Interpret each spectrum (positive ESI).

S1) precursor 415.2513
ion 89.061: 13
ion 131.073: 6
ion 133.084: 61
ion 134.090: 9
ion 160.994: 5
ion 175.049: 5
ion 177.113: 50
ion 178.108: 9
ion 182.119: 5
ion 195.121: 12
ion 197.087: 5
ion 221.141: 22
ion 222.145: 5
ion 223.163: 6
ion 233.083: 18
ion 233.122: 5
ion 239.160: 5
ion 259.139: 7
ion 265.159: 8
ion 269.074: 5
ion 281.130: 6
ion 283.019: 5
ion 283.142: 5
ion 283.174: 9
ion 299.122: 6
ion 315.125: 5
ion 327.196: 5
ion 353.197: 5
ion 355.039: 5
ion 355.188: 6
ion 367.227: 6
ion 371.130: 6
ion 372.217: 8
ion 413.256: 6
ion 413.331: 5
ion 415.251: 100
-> The ion is C18H39O10+. RT = 2.6 min

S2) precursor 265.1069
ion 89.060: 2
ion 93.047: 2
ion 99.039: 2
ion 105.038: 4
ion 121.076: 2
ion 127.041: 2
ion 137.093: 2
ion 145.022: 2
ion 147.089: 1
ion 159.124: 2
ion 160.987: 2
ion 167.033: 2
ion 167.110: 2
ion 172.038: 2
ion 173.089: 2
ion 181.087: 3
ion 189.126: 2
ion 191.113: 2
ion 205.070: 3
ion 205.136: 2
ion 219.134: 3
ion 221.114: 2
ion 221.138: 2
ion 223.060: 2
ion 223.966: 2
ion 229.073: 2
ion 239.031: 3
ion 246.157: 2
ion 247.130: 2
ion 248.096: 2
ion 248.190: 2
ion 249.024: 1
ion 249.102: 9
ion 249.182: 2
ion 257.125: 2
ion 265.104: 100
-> Best ion formula, uncertain: C14H17O5+. A better scan would help confirm this. RT = 2.8 min

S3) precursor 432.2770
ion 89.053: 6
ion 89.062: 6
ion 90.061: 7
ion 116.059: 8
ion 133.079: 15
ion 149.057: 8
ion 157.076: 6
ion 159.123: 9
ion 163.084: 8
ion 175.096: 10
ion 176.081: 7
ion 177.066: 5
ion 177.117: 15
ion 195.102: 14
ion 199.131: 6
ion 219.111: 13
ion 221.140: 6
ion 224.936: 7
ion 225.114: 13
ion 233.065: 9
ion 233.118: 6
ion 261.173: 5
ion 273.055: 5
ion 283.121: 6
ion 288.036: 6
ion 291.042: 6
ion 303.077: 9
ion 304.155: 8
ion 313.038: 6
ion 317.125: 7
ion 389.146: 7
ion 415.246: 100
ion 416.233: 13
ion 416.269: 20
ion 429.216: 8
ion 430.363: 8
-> Best ion formula, uncertain: C18H42NO10+. A better scan would help confirm this. RT = 2.6 min

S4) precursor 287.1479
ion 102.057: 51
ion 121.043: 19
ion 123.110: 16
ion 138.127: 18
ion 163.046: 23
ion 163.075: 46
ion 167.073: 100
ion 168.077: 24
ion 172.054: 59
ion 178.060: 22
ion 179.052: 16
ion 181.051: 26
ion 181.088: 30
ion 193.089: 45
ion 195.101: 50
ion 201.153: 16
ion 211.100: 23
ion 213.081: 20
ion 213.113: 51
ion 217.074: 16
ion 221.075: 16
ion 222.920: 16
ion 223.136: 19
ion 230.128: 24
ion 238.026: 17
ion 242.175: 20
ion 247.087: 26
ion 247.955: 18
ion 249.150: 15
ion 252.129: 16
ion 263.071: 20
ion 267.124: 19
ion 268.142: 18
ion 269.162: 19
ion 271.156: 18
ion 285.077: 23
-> The ion is C14H23O6+. A better scan would help confirm this. Much of the strong signal is not assigned to this ion. RT = 2.4 min

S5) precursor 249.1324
ion 109.104: 9
ion 111.079: 9 C7H11O+
ion 128.025: 13
ion 149.061: 6 C9H9O2+
ion 157.069: 14
ion 167.082: 7
ion 171.115: 7
ion 175.054: 8
ion 175.072: 7
ion 175.094: 25
ion 176.097: 13
ion 177.090: 8 C11H13O2+ (H8O4 lost)
ion 179.975: 12
ion 185.120: 15
ion 190.134: 7
ion 195.105: 9
ion 201.119: 7
ion 203.101: 10
ion 207.046: 6
ion 208.075: 10
ion 213.081: 17
ion 213.114: 100 C11H17O4+ (2 H2O lost)
ion 214.064: 8
ion 214.095: 8
ion 215.017: 15
ion 215.148: 7
ion 215.903: 12
ion 230.180: 4
ion 231.042: 6
ion 231.067: 15
ion 231.121: 89 C11H19O5+ (H2O lost)
ion 232.128: 19
ion 233.153: 12
ion 240.195: 10
-> Tentatively the lipid MG 8:1;O2 (C11H20O6, [M+H]+). A better scan would help confirm this. RT = 2.6 min

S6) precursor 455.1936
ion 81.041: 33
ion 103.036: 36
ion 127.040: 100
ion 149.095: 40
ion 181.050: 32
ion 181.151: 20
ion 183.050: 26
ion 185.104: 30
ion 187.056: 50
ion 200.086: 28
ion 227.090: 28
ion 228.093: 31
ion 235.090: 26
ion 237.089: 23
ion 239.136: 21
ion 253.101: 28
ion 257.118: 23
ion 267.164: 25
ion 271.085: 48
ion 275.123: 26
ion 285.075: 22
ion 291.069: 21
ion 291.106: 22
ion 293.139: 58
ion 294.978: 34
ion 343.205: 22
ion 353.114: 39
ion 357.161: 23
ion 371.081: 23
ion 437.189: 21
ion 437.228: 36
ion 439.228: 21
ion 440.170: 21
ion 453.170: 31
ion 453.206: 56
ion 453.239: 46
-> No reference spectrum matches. No confident formula. Neutral losses: C6H10O5 to 293.139. RT = 2.9 min

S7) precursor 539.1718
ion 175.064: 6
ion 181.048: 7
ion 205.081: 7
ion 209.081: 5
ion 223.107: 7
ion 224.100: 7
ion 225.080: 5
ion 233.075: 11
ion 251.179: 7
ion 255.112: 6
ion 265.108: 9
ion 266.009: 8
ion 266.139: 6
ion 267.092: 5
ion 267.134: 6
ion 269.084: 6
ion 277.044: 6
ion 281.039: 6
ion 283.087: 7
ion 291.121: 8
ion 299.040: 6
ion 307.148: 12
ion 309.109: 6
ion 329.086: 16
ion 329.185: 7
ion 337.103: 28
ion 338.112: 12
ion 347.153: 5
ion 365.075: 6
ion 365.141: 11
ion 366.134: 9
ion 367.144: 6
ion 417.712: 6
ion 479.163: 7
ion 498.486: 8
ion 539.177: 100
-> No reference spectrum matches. Candidate ion formulas, none certain: C20H31N2O15+ (95% of fragment height). RT = 3.0 min

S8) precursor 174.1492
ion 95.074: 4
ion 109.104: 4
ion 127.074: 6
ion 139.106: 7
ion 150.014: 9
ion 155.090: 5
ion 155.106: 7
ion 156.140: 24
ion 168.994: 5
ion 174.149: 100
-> Best ion formula, uncertain: C9H20NO2+. A better scan would help confirm this. RT = 2.1 min

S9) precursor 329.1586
ion 89.066: 6
ion 103.040: 5 C4H7O3+
ion 107.049: 100 C7H7O+
ion 108.024: 6
ion 108.056: 6
ion 127.042: 6
ion 134.084: 5
ion 145.068: 10
ion 149.065: 14
ion 149.096: 31 C10H13O+
ion 150.098: 6
ion 155.095: 5
ion 158.990: 7
ion 163.049: 8
ion 171.062: 6
ion 174.059: 5
ion 187.073: 6
ion 207.106: 5
ion 215.101: 24
ion 219.061: 6
ion 222.142: 8
ion 227.174: 6
ion 233.060: 6
ion 233.105: 8 C10H17O6+ (C6H8O lost)
ion 239.151: 7
ion 243.004: 9
ion 249.153: 5
ion 257.124: 12
ion 275.128: 17 C16H19O4+ (3 H2O lost)
ion 287.145: 9
ion 309.000: 5
ion 309.192: 6
ion 311.076: 6
ion 327.143: 10
ion 327.193: 21
ion 329.163: 11 precursor
-> Likely formula C16H24O7 ([M+H]+, ion C16H25O7+). A better scan would help confirm this. RT = 2.3 min.
Candidates for C16H24O7 [M+H]+, with the chance of each: Rhododendrin, CC(CCc1ccc(O)cc1)OC1OC(CO)C(O)C(O)C1O: 25%; CC(O)CCc1ccc(OC2OC(CO)C(O)C(O)C2O)cc1: 20%; CC(CCc1ccc(O)cc1)OC1C(CO)OC(O)C(O)C1O: 4%; CC(CCc1ccc(O)cc1)OC1C(O)OC(CO)C(O)C1O: 3%; other: 48%

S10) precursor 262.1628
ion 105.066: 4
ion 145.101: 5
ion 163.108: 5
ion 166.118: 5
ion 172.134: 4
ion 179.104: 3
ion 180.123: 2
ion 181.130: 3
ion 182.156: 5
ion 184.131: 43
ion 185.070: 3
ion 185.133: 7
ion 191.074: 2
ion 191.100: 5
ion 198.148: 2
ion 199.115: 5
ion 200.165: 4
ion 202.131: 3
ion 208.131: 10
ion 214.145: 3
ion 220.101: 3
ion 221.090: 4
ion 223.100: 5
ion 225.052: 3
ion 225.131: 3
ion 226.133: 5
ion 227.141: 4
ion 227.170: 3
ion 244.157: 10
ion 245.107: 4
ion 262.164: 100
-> Best ion formula, uncertain: C12H24NO5+. A better scan would help confirm this. RT = 2.2 min

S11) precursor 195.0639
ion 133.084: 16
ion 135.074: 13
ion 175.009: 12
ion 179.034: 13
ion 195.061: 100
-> Best ion formula, uncertain: C8H12NaO4+. Another ion of the same compound would help confirm this. RT = 2.5 min

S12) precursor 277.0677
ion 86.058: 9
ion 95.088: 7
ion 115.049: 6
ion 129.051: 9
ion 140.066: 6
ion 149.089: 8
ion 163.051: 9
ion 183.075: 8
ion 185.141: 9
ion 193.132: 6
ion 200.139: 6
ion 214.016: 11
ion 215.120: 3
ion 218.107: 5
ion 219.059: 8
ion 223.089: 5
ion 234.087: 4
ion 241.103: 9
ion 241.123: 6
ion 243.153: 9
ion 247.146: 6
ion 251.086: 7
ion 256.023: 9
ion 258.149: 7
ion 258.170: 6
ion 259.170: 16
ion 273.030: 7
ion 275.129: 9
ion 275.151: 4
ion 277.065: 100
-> Best ion formula, uncertain: C12H14NaO6+. Another ion of the same compound would help confirm this. RT = 2.7 min

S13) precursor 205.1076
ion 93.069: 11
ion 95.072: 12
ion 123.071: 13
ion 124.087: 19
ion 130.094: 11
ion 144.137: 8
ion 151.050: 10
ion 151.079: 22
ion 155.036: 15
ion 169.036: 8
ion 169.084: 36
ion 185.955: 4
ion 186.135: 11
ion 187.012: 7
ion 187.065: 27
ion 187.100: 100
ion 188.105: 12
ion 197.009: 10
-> The ion is C9H17O5+. A better scan would help confirm this. RT = 2.2 min

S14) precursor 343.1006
ion 99.047: 5
ion 105.032: 20 C7H5O+
ion 107.089: 3
ion 109.101: 3
ion 119.086: 5 C9H11+
ion 125.062: 3
ion 139.042: 4
ion 163.048: 17
ion 163.075: 100 C10H11O2+
ion 164.054: 5
ion 164.077: 11
ion 172.138: 4
ion 173.108: 5
ion 181.051: 34 C9H9O4+
ion 181.086: 3
ion 182.051: 5
ion 189.109: 3
ion 211.099: 3
ion 219.135: 3
ion 223.057: 4
ion 268.061: 3
ion 270.085: 3
ion 283.028: 6
ion 289.191: 3
ion 325.076: 8
ion 343.099: 9 precursor
-> Likely formula C15H20O10 ([M+H-H2O]+, ion C15H19O9+). A better scan would help confirm this. RT = 3.3 min.
Candidates for C15H20O10 [M+H-H2O]+, with the chance of each: COc1cc(C(=O)OCC2OC(O)C(O)C(O)C2O)cc(OC)c1O: 42%; Benzoic acid + 1O, 2MeO, O-Hex, COc1cc(C(=O)OC2OC(CO)C(O)C(O)C2O)cc(OC)c1O: 8%; COc1cc(C(=O)OC2C(O)OC(CO)C(O)C2O)cc(OC)c1O: 4%; COc1cc(C(=O)OCC(O)C(O)C(O)C(O)C=O)cc(OC)c1O (in silico): 3%; other: 43%

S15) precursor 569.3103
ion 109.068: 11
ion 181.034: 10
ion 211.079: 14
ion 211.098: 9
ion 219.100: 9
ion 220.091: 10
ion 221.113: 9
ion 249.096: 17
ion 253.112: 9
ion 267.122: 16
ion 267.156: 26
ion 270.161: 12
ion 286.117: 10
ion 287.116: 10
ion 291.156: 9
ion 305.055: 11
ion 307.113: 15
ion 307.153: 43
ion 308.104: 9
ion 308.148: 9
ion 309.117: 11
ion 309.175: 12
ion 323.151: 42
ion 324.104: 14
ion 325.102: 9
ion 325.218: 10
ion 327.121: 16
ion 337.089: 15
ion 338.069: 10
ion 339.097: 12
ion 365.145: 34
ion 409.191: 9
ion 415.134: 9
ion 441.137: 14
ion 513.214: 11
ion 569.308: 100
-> Best ion formula, uncertain: C24H50NaO13+. Another ion of the same compound would help confirm this. RT = 2.9 min

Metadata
Sample origin: Homo sapiens
Acquired on: maXis
This injection: treatment: decomposition of donor body outdoors; material: skin swab; clinical group: deceased; method: reverse phase C18, positive ESI, maXis II; extract: 80% methanol
Dataset: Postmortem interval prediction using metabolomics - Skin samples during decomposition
